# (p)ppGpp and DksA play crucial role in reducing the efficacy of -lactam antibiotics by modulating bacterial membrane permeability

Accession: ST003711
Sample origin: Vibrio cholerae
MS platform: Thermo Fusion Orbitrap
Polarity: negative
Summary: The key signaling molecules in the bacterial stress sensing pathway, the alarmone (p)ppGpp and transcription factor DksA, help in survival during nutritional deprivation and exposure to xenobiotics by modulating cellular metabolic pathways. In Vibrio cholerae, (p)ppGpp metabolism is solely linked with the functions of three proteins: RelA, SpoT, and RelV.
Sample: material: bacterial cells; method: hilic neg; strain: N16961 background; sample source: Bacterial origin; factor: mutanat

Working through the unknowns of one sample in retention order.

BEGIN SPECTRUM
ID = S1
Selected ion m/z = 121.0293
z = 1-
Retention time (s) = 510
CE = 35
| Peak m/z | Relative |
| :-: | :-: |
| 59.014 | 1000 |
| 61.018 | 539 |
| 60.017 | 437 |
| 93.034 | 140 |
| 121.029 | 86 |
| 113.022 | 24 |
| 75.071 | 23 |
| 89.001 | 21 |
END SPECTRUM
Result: Ion C7H5O2-, likely [M-H]- of C7H6O2; structure open.

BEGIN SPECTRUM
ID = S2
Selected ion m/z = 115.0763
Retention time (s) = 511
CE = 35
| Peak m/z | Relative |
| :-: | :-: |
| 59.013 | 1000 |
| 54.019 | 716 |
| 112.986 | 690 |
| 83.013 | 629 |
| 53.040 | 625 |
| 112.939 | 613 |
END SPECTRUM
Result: Ion formula C6H11O2-; adduct and structure open. This scan alone may not settle the call. Some main peaks are unassigned, so the spectrum may be mixed. The spectrum may be mixed.

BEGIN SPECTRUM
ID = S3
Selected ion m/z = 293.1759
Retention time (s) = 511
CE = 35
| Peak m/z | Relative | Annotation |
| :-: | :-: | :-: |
| 221.154 | 1000 | C14H21O2- (C3H4O2 lost) |
| 236.105 | 689 | C13H16O4-• |
| 220.147 | 378 | C14H20O2-• |
| 78.959 | 215 |  |
| 149.998 | 208 |  |
| 76.022 | 167 |  |
| 55.977 | 151 |  |
| 96.969 | 148 |  |
| 103.043 | 135 |  |
END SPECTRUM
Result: Ion formula C17H25O4-; adduct and structure open. This scan alone may not settle the call. Confidence 0.98.

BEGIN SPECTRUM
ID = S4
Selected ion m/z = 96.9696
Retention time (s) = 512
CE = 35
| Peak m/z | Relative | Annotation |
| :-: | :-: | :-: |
| 78.959 | 1000 | CClO2- (H2O lost) |
| 60.993 | 521 | CHO3- (HCl lost) |
| 96.969 | 68 | CH2ClO3- (precursor) |
| 77.827 | 36 |  |
| 51.696 | 35 |  |
| 74.697 | 34 |  |
| 69.796 | 34 |  |
| 60.316 | 32 |  |
| 50.802 | 31 |  |
| 57.426 | 31 |  |
END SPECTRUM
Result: Ion CH2ClO3-, likely [M-H]- of CH3ClO3; structure open. This scan alone may not settle the call. Confidence 0.77.
Possible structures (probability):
- chloromethanetriol, OC(O)(O)Cl as [M-H]-: 32%
- Carbonic acid, O=C(O)O as [M+Cl]-: 6%
- something else: 62%

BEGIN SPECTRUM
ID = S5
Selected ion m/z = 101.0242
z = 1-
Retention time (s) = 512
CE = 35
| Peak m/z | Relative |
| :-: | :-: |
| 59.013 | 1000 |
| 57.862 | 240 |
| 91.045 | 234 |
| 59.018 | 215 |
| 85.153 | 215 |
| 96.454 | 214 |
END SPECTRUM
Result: Ion formula C4H5O3-; adduct and structure open. This scan alone may not settle the call. Some main peaks are unassigned, so the spectrum may be mixed.

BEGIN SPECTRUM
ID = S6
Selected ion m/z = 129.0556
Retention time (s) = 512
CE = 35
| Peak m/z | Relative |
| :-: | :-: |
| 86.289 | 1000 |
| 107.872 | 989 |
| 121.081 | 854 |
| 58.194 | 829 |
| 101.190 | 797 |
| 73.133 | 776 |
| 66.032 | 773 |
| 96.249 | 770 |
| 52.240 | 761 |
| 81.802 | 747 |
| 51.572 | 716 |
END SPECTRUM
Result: Ion formula C6H9O3-; adduct and structure open. This scan alone may not settle the call. Some main peaks are unassigned, so the spectrum may be mixed.

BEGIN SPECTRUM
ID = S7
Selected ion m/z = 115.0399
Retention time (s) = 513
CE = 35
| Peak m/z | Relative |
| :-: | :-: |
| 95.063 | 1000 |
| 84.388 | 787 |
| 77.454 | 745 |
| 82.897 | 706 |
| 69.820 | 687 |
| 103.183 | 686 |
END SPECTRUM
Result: Ion formula probably C5H7O3-. This scan alone may not settle the call. Some main peaks are unassigned, so the spectrum may be mixed. The spectrum may be mixed.

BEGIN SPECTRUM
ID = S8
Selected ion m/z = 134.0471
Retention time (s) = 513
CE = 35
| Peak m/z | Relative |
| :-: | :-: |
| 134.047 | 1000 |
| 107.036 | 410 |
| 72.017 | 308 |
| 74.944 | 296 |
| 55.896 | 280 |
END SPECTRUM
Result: Ion formula probably C5H4N5-.

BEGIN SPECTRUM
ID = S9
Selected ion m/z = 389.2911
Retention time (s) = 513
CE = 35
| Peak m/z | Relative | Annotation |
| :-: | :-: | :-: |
| 59.014 | 1000 | C2H3O2- |
| 334.076 | 77 |  |
| 116.972 | 76 |  |
| 358.373 | 72 |  |
| 156.095 | 67 |  |
| 312.045 | 65 |  |
| 339.326 | 62 |  |
| 55.038 | 62 |  |
| 149.124 | 60 |  |
| 82.923 | 60 |  |
| 320.680 | 59 |  |
| 67.071 | 57 |  |
END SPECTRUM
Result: Ion formula probably C21H41O6-. Confidence 0.68.

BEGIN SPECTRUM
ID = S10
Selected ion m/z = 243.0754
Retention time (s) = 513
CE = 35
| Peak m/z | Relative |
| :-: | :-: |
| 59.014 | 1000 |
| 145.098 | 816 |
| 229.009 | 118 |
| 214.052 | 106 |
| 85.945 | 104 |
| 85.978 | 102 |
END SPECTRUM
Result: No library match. Formula candidates: C6H16N2O6P-, score 0.52. If right, neutral C6H17N2O6P, [M-H]-. If C6H16N2O6P-: main product ions: 145.098 C6H13N2O2-, 59.014 C2H3O2-. Precursor loses H3PO4 to 145.098.

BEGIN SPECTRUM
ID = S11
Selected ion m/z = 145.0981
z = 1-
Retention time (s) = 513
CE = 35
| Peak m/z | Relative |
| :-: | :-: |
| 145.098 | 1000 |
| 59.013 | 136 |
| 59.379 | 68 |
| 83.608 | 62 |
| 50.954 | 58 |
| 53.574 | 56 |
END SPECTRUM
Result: Ion formula C6H13N2O2-; adduct and structure open. This scan alone may not settle the call.

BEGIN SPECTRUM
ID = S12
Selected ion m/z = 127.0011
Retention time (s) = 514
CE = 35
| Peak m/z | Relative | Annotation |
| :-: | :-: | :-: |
| 59.013 | 1000 | C2H3O2- (CHNaO2 lost) |
| 60.287 | 131 |  |
| 86.097 | 116 |  |
| 95.835 | 109 |  |
| 60.675 | 109 |  |
| 68.113 | 106 |  |
| 58.189 | 101 |  |
| 52.727 | 99 |  |
END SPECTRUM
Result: Ion formula probably C3H4NaO4-. Another ion of the same compound would help confirm this. Confidence 0.73.

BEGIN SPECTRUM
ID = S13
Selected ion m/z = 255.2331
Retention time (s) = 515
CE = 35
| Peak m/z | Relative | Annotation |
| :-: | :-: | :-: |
| 255.233 | 1000 | C16H31O2- (precursor) |
| 59.014 | 928 | C2H3O2- |
| 156.990 | 35 |  |
| 116.972 | 30 |  |
| 158.905 | 29 |  |
| 92.953 | 28 |  |
| 232.065 | 25 |  |
| 172.085 | 22 |  |
END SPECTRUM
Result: Ion C16H31O2-, likely [M-H]- of C16H32O2; structure open. Confidence 0.79.
Possible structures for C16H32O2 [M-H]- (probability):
- Palmitic acid, CCCCCCCCCCCCCCCC(=O)O: 35%
- Tetradecyl acetate, CCCCCCCCCCCCCCOC(C)=O: 11%
- something else: 54%

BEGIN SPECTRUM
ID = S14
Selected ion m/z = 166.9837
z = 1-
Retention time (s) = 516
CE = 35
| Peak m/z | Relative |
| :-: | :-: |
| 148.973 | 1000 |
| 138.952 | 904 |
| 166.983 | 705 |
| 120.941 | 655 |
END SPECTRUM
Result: Reads as inorganic or metal-containing ion. This scan alone may not settle the call. Confidence 0.78.

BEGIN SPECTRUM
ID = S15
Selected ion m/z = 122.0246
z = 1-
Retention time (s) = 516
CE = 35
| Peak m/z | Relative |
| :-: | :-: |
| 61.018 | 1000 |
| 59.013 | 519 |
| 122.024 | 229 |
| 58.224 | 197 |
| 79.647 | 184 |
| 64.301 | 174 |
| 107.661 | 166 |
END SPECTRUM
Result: Ion formula C6H4NO2-; adduct and structure open. This scan alone may not settle the call.

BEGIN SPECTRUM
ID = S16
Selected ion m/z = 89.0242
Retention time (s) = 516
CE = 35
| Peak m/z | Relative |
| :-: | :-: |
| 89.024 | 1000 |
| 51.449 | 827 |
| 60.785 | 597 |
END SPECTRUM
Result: Ion formula C3H5O3-; adduct and structure open. This scan alone may not settle the call. Some main peaks are unassigned, so the spectrum may be mixed.
